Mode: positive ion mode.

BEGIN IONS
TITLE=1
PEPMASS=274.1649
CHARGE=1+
96.0809 37 C6H10N+
114.0915 100 C6H12NO+
129.0911 23 C7H13O2+
146.1178 7 C7H16NO2+
178.1228 10 C11H16NO+ (loss of C2H8O4)
180.1384 6 C11H18NO+ (loss of C2H6O4)
206.1179 31 C12H16NO2+ (loss of CH8O3)
224.1285 50 C12H18NO3+ (loss of CH6O2)
228.1597 24 C12H22NO3+ (loss of CH2O2)
256.1544 39 C13H22NO4+ (loss of H2O)
END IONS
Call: [M+H]+ of C13H23NO5; best candidate, uncertain: 6-[(6-methoxy-6-oxohexyl)amino]-6-oxohexanoic acid, COC(=O)CCCCCNC(=O)CCCCC(=O)O. Likely class: Fatty Acyls. (p = 0.67). Elutes at 4.9 min.
Structure candidates for C13H23NO5 [M+H]+, most likely first: 6-[(6-methoxy-6-oxohexyl)amino]-6-oxohexanoic acid, COC(=O)CCCCCNC(=O)CCCCC(=O)O, p=0.67; none of these, p=0.33

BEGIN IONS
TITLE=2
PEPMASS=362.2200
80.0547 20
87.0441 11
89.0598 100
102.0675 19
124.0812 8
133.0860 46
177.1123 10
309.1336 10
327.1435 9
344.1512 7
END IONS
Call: Low-mass fragments fit 133.0860 C6H13O3+, 89.0598 C4H9O2+, 87.0441 C4H7O2+. Elutes at 5.0 min.

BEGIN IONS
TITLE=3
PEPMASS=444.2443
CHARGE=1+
83.0493 6 C5H7O+
87.0442 13 C4H7O2+
89.0598 100 C4H9O2+
99.0441 6 C5H7O2+
101.0598 10 C5H9O2+
127.0754 57 C7H11O2+
131.0703 6 C6H11O3+
133.0860 74 C6H13O3+
177.1122 17 C8H17O4+
409.2430 23
END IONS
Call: Ion formula probably C18H38NO11+. (p = 0.53). Elutes at 4.8 min.

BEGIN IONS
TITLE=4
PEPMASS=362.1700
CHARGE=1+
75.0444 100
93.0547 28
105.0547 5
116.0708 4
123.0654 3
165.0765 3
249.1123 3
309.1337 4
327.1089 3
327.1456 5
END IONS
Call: Low-mass fragments fit 105.0547 C4H9O3+, 93.0547 C3H9O3+, 75.0444 C3H7O2+. Elutes at 4.8 min.

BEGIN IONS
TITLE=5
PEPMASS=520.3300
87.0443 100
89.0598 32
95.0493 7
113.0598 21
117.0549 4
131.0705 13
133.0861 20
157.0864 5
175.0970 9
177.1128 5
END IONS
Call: Low-mass fragments fit 133.0861 C6H13O3+, 131.0705 C6H11O3+, 113.0598 C6H9O2+, 95.0493 C6H7O+, 89.0598 C4H9O2+, 87.0443 C4H7O2+. Ranked ion formulas (unconfirmed): C26H50NO7S+ (95% of fragment height). Elutes at 4.9 min.

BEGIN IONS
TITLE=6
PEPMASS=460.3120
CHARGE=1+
87.0442 11 C4H7O2+
89.0598 100 C4H9O2+
99.0805 15 C6H11O+
117.0911 64 C6H13O2+ (*CCOCCOCC)
133.0860 58 C6H13O3+
143.1068 11 C8H15O2+
161.1174 18 C8H17O3+ (*CCOCCOCCOCC)
177.1123 17 C8H17O4+
187.1332 8 C10H19O3+
443.2852 18 C20H43O10+ (loss of NH3)
END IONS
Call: [M+NH4]+ of C20H42O10, probably PEG-10EO, CCOCCOCCOCCOCCOCCOCCOCCOCCOCCO. Likely class: Organooxygen compounds. (p = 0.71). Elutes at 4.9 min.
Structure candidates for C20H42O10 [M+NH4]+, most likely first: PEG-10EO, CCOCCOCCOCCOCCOCCOCCOCCOCCOCCO, p=0.71; none of these, p=0.29

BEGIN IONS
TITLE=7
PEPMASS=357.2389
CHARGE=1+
173.0961 4 C12H13O+
261.1129 4
275.1285 5
278.1748 14 C16H24NO3+ (loss of C2H9NO2)
296.1852 15 C16H26NO4+ (loss of C2H7NO)
321.1345 5
322.1365 6
339.2285 10 C18H31N2O4+ (loss of H2O)
340.1464 4
357.2394 100 precursor
END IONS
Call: Composition C18H33N2O5+; not identified further. This scan alone may not settle the call. (p = 0.97). Elutes at 4.9 min.

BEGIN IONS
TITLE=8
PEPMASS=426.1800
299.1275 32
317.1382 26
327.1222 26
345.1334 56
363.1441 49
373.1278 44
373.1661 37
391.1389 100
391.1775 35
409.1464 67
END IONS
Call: Unknown. Elutes at 4.8 min.

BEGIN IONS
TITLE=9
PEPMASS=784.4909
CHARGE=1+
87.0443 21 C4H7O2+
89.0599 100 C4H9O2+ (*CCOCCO)
107.0704 2
117.0910 2
131.0706 5 C6H11O3+
133.0861 65 C6H13O3+ (*CCOCCOCCO)
175.0969 3
177.1124 17 C8H17O4+ (*CCOCCOCCOCCO)
221.1386 2
447.3474 3
END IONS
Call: [M+NH4]+ of C34H70O18, probably HO-PEG17-OH, OCCOCCOCCOCCOCCOCCOCCOCCOCCOCCOCCOCCOCCOCCOCCOCCOCCO. Likely class: Organooxygen compounds. (p = 0.87). Elutes at 5.1 min.
Structure candidates for C34H70O18 [M+NH4]+, most likely first: HO-PEG17-OH, OCCOCCOCCOCCOCCOCCOCCOCCOCCOCCOCCOCCOCCOCCOCCOCCOCCO, p=0.87; none of these, p=0.13

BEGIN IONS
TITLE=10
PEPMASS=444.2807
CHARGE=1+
83.0493 5 C5H7O+
87.0442 13 C4H7O2+
89.0598 100 C4H9O2+
101.0598 9 C5H9O2+
127.0754 52 C7H11O2+
133.0860 78 C6H13O3+
177.1123 19 C8H17O4+
221.1386 5 C10H21O5+
409.1543 4
409.2430 28 C19H37O9+ (loss of H2O + NH3)
END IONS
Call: Likely formula C19H38O10 ([M+NH4]+, ion C19H42NO10+). (p = 0.89). Elutes at 4.8 min.

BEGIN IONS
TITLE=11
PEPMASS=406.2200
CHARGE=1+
89.0598 100 C4H9O2+
107.0259 100 C4H8ClO+
133.0860 67 C6H13O3+
151.0523 69 C6H12ClO2+
177.1125 20 C8H17O4+
195.0787 45 C8H16ClO3+
239.1073 10
388.1823 8
389.1981 37
406.2166 12 precursor
END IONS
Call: [M+NH4]+ of C16H33ClO8; best candidate, uncertain: OCCOCCOCCOCCOCCOCCOCCOCCCl. Likely class: Organooxygen compounds. (p = 0.65). Elutes at 5.0 min.
Structure candidates for C16H33ClO8 [M+NH4]+, most likely first: OCCOCCOCCOCCOCCOCCOCCOCCCl, p=0.65; none of these, p=0.35

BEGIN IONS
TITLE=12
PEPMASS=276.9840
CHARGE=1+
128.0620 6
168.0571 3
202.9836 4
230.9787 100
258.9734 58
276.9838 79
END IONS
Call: Reads as inorganic or metal-containing ion. (p = 0.80). Elutes at 5.0 min.

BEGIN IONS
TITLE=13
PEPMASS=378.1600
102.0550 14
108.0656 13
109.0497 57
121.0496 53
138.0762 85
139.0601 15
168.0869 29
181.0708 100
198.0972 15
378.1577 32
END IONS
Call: Mass differences fit C6H12O6 to 198.0972. Low-mass fragments fit 121.0496 C4H9O4+, 109.0497 C3H9O4+, 108.0656 C3H10NO3+, 102.0550 C4H8NO2+. Elutes at 5.0 min.

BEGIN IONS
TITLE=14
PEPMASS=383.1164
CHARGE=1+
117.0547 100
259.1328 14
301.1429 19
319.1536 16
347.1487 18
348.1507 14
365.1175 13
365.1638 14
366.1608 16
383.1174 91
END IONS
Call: Likely calcium adduct ion: CaC17H26NO4Cl+. (p = 0.59). Elutes at 5.0 min.

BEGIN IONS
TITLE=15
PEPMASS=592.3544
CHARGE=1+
87.0443 5 C4H7O2+
89.0598 41 C4H9O2+ (*CCOCCO)
117.0547 100 C5H9O3+
133.0861 27 C6H13O3+ (*CCOCCOCCO)
161.0812 10 C7H13O4+
177.1124 7 C8H17O4+ (*CCOCCOCCOCCO)
575.3274 2
END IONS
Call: [M+NH4]+ of C25H50O14, probably COC(=O)COCCOCCOCCOCCOCCOCCOCCOCCOCCOCCOCCO. Likely class: Carboxylic acids and derivatives. (p = 0.74). Elutes at 5.1 min.
Structure candidates for C25H50O14 [M+NH4]+, most likely first: COC(=O)COCCOCCOCCOCCOCCOCCOCCOCCOCCOCCOCCO, p=0.74; none of these, p=0.26

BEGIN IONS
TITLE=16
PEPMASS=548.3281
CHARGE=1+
87.0442 5 C4H7O2+
89.0598 38 C4H9O2+ (*CCOCCO)
117.0547 100 C5H9O3+
133.0860 26 C6H13O3+ (*CCOCCOCCO)
161.0810 11 C7H13O4+
177.1123 7 C8H17O4+ (*CCOCCOCCOCCO)
531.3019 2
END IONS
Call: [M+NH4]+ of C23H46O13, probably COC(=O)COCCOCCOCCOCCOCCOCCOCCOCCOCCOCCO. Likely class: Carboxylic acids and derivatives. (p = 0.73). Elutes at 4.9 min.
Structure candidates for C23H46O13 [M+NH4]+, most likely first: COC(=O)COCCOCCOCCOCCOCCOCCOCCOCCOCCOCCO, p=0.73; O=C(O)CCOCCOCCOCCOCCOCCOCCOCCOCCOCCOCCO, p=0.04; none of these, p=0.23

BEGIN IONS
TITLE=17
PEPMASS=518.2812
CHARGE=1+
87.0442 6 C4H7O2+
89.0599 8 C4H9O2+
103.0391 53 C4H7O3+
103.0754 6 C5H11O2+
113.0598 4 C6H9O2+
117.0547 100 C5H9O3+
133.0860 7 C6H13O3+
147.0653 6 C6H11O4+
161.0811 12 C7H13O4+
235.1176 3
END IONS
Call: [M+NH4]+ of C21H40O13; best candidate, uncertain: COC(=O)COCCOCCOCCOCCOCCOCCOCCOCCOCC(=O)O. Likely class: Carboxylic acids and derivatives. (p = 0.67). Elutes at 4.9 min.
Structure candidates for C21H40O13 [M+NH4]+, most likely first: COC(=O)COCCOCCOCCOCCOCCOCCOCCOCCOCC(=O)O, p=0.67; none of these, p=0.33

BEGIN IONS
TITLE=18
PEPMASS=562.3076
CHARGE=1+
87.0442 7 C4H7O2+
89.0599 11 C4H9O2+
103.0391 58 C4H7O3+
103.0754 6 C5H11O2+
117.0547 100 C5H9O3+
131.0705 3
133.0861 9 C6H13O3+
147.0655 6 C6H11O4+
161.0812 12 C7H13O4+
235.1177 3
END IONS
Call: [M+NH4]+ of C23H44O14; best candidate, uncertain: COC(=O)COCCOCCOCCOCCOCCOCCOCCOCCOCCOCC(=O)O. Likely class: Carboxylic acids and derivatives. (p = 0.63). Elutes at 5.1 min.
Structure candidates for C23H44O14 [M+NH4]+, most likely first: COC(=O)COCCOCCOCCOCCOCCOCCOCCOCCOCCOCC(=O)O, p=0.63; none of these, p=0.37

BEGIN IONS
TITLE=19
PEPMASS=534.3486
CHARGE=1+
87.0443 13 C4H7O2+
89.0598 89 C4H9O2+
103.0755 100 C5H11O2+ (*CCOCCOC)
117.0547 7 C5H9O3+
133.0860 60 C6H13O3+
147.1016 34 C7H15O3+ (*CCOCCOCCOC)
177.1119 16 C8H17O4+
447.3463 7
481.1681 7
517.3228 8 C23H49O12+ (loss of NH3)
END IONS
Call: [M+NH4]+ of C23H48O12, probably COCCOCCOCCOCCOCCOCCOCCOCCOCCOCCOCCO. Likely class: Organooxygen compounds. (p = 0.75). Elutes at 4.8 min.
Structure candidates for C23H48O12 [M+NH4]+, most likely first: COCCOCCOCCOCCOCCOCCOCCOCCOCCOCCOCCO, p=0.75; none of these, p=0.25

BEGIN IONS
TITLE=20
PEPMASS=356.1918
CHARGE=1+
89.0598 8 C4H9O2+
101.0598 9 C5H9O2+
117.0547 100 C5H9O3+
133.0860 6 C6H13O3+
161.0812 6 C7H13O4+
275.1281 7
293.1384 5
303.1227 8
321.1337 13
339.1425 11
END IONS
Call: Tentatively COC(=O)COCCOCCOCCOCCOCC(=O)OC or a related isomer (C14H26O9, [M+NH4]+). (p = 0.51). Elutes at 4.8 min.
Structure candidates for C14H26O9 [M+NH4]+, most likely first: COC(=O)COCCOCCOCCOCCOCC(=O)OC, p=0.08; O=C(O)CCOCCOCCOCCOCCOCCC(=O)O, p=0.05; none of these, p=0.87

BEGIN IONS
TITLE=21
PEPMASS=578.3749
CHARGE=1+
87.0442 13 C4H7O2+
89.0598 100 C4H9O2+
103.0755 96 C5H11O2+
131.0707 6 C6H11O3+
133.0860 67 C6H13O3+
147.1017 39 C7H15O3+
177.1127 17 C8H17O4+
276.9846 7
447.3477 6
561.3487 8 C25H53O13+ (loss of NH3)
END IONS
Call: [M+NH4]+ of C25H52O13; best candidate, uncertain: COCCOCCOCCOCCOCCOCCOCCOCCOCCOCCOCCOCCO. Likely class: Organooxygen compounds. (p = 0.70). Elutes at 5.0 min.
Structure candidates for C25H52O13 [M+NH4]+, most likely first: COCCOCCOCCOCCOCCOCCOCCOCCOCCOCCOCCOCCO, p=0.70; none of these, p=0.30

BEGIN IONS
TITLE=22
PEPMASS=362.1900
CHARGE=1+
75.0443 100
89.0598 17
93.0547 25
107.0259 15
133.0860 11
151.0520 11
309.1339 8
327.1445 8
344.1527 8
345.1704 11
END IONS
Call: Low-mass fragments fit 133.0860 C6H13O3+, 93.0547 C3H9O3+, 89.0598 C4H9O2+, 75.0443 C3H7O2+. Elutes at 4.8 min.

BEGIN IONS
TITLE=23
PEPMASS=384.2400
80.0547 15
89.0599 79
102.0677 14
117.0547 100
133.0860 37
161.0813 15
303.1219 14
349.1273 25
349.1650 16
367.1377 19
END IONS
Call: Likely calcium adduct ion: CaC17H39NO4Na+. (p = 0.57). Elutes at 5.1 min.

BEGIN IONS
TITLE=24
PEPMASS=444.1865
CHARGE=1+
89.0599 51 C4H9O2+
317.1388 34 C18H21O5+
331.1175 36 C18H19O6+
345.1336 46 C19H21O6+ (loss of CH9NO4)
349.1288 35 C18H21O7+ (loss of C2H9NO3)
363.1443 70 C19H23O7+ (loss of CH7NO3)
373.1261 34
381.1552 36 C19H25O8+ (loss of CH5NO2)
391.1366 78
409.1480 100
END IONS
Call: Likely formula C20H26O10 ([M+NH4]+, ion C20H30NO10+). (p = 0.97). Elutes at 4.9 min.

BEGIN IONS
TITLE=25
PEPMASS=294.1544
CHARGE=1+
87.0442 100 C4H7O2+
105.0547 39 C4H9O3+
155.0703 37 C8H11O3+
173.0810 37 C8H13O4+
191.0915 28 C8H15O5+
258.1121 2
259.1175 7 C12H19O6+ (loss of H2O + NH3)
276.1227 4
277.1278 2
END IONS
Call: [M+NH4]+ of C12H20O7; best candidate, uncertain: 3R-[3R-(3R-Hydroxybutyryloxy)-butyryloxy)buteric acid, CC(O)CC(=O)OC(C)CC(=O)OC(C)CC(=O)O. Likely class: Carboxylic acids and derivatives. (p = 0.70). Elutes at 5.0 min.
Structure candidates for C12H20O7 [M+NH4]+, most likely first: 3R-[3R-(3R-Hydroxybutyryloxy)-butyryloxy)buteric acid, CC(O)CC(=O)OC(C)CC(=O)OC(C)CC(=O)O, p=0.70; none of these, p=0.30

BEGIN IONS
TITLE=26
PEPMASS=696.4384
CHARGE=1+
87.0442 17 C4H7O2+
89.0598 100 C4H9O2+ (*CCOCCO)
117.0911 2
131.0703 5 C6H11O3+
133.0860 61 C6H13O3+ (*CCOCCOCCO)
175.0966 3
177.1123 17 C8H17O4+ (*CCOCCOCCOCCO)
221.1386 2
679.4116 3
END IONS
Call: [M+NH4]+ of C30H62O16, probably HO-PEG15-OH, OCCOCCOCCOCCOCCOCCOCCOCCOCCOCCOCCOCCOCCOCCOCCO. Likely class: Organooxygen compounds. (p = 0.89). Elutes at 4.9 min.
Structure candidates for C30H62O16 [M+NH4]+, most likely first: HO-PEG15-OH, OCCOCCOCCOCCOCCOCCOCCOCCOCCOCCOCCOCCOCCOCCOCCO, p=0.89; none of these, p=0.11

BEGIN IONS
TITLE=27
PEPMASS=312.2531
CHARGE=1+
168.1384 19 C10H18NO+
186.1490 100 C10H20NO2+
189.0316 20
276.2321 50 C18H30NO+ (loss of 2 H2O)
277.1070 15
277.1433 15
294.2424 52 C18H32NO2+ (loss of H2O)
295.1174 19
295.1541 18
312.2516 23 precursor
END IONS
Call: Likely formula C18H33NO3 ([M+H]+, ion C18H34NO3+). (p = 0.75). Elutes at 5.0 min.

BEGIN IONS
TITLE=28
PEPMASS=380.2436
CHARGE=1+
80.0547 12
87.0442 10 C4H7O2+
89.0598 100
90.0631 15
102.0676 12
133.0860 53
134.0893 13
177.1124 16
178.1156 5
380.2455 25 precursor
END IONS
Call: Ion formula probably C21H34NO5+. (p = 0.88). Elutes at 5.0 min.

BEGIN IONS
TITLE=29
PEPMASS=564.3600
87.0442 100 C4H7O2+
89.0599 53 C4H9O2+ (*CCOCCO)
103.0391 33 C4H7O3+
113.0599 16 C6H9O2+
117.0548 54 C5H9O3+
118.0579 14
131.0705 19 C6H11O3+
133.0861 42 C6H13O3+ (*CCOCCOCCO)
175.0969 12 C8H15O4+
177.1126 9 C8H17O4+ (*CCOCCOCCOCCO)
END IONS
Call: [M+NH4]+ of C24H50O13, probably dodecaethylene glycol, OCCOCCOCCOCCOCCOCCOCCOCCOCCOCCOCCOCCO. Likely class: Organooxygen compounds. (p = 0.82). Elutes at 5.0 min.
Structure candidates for C24H50O13 [M+NH4]+, most likely first: dodecaethylene glycol, OCCOCCOCCOCCOCCOCCOCCOCCOCCOCCOCCOCCO, p=0.82; none of these, p=0.18

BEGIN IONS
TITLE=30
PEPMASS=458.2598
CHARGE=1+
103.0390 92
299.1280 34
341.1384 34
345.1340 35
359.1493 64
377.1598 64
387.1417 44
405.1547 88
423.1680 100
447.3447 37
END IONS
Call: Composition C19H40NO11+; not identified further. This scan alone may not settle the call. Some main peaks are unassigned, so the spectrum may be mixed. Elutes at 5.0 min.

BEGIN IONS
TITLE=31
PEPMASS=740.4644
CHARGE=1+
87.0442 19 C4H7O2+
89.0599 100 C4H9O2+ (*CCOCCO)
117.0910 3
131.0704 6 C6H11O3+
133.0860 67 C6H13O3+ (*CCOCCOCCO)
175.0967 3
177.1124 17 C8H17O4+ (*CCOCCOCCOCCO)
221.1387 2
276.9837 4 C8H5O11+
723.4385 2
END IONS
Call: [M+NH4]+ of C32H66O17, probably HO-PEG16-OH, OCCOCCOCCOCCOCCOCCOCCOCCOCCOCCOCCOCCOCCOCCOCCOCCO. Likely class: Organooxygen compounds. (p = 0.84). Elutes at 5.0 min.
Structure candidates for C32H66O17 [M+NH4]+, most likely first: HO-PEG16-OH, OCCOCCOCCOCCOCCOCCOCCOCCOCCOCCOCCOCCOCCOCCOCCOCCO, p=0.84; none of these, p=0.16

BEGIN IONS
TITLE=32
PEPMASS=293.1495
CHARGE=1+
84.0445 20 C4H6NO+
105.0699 76 C8H9+ (*CCc1ccccc1)
122.0964 66 C8H12N+ (*NCCc1ccccc1)
130.0499 64 C5H8NO3+ (*CC(NC(C)=O)C(=O)O)
187.1233 13 C12H15N2+
188.1070 100 C12H14NO+
205.1337 27 C12H17N2O+ (loss of C3H4O3)
233.1287 30 C13H17N2O2+ (loss of C2H4O2)
234.1125 18 C13H16NO3+ (*C(CCC(=O)NCCc1ccccc1)C(=O)O)
251.1390 13 C13H19N2O3+ (loss of C2H2O)
END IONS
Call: [M+H]+ of C15H20N2O4, probably 2-acetamido-5-oxo-5-(2-phenylethylamino)pentanoic acid, CC(=O)NC(CCC(=O)NCCc1ccccc1)C(=O)O. Likely class: Carboxylic acids and derivatives. (p = 0.70). Elutes at 4.8 min.
Structure candidates for C15H20N2O4 [M+H]+, most likely first: 2-acetamido-5-oxo-5-(2-phenylethylamino)pentanoic acid, CC(=O)NC(CCC(=O)NCCc1ccccc1)C(=O)O, p=0.70; none of these, p=0.30

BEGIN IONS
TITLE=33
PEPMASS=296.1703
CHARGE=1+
101.0598 7 C5H9O2+
115.0756 5 C6H11O2+
117.0547 100 C5H9O3+
161.0811 19 C7H13O4+
208.1338 4
233.1169 5
261.1126 5
278.1399 10
278.2089 5
279.1201 7
END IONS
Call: Ion formula probably C12H26NO7+. The call may need more than this one scan. (p = 0.56). Elutes at 4.9 min.

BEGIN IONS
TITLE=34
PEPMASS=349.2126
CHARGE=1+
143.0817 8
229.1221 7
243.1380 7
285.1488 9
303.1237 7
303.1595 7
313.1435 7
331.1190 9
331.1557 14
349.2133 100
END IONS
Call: Likely calcium adduct ion: CaC13H33N4O4+. (p = 0.56). Elutes at 4.9 min.

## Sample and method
Source given for the study: environmental samples
Mass spectrometer: Q Exactive
Preparation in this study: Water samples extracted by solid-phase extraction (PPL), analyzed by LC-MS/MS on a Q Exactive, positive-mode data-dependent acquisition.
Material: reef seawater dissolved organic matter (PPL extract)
Extract: solid-phase extraction (PPL)
Setting: coral reef, Moorea
Project: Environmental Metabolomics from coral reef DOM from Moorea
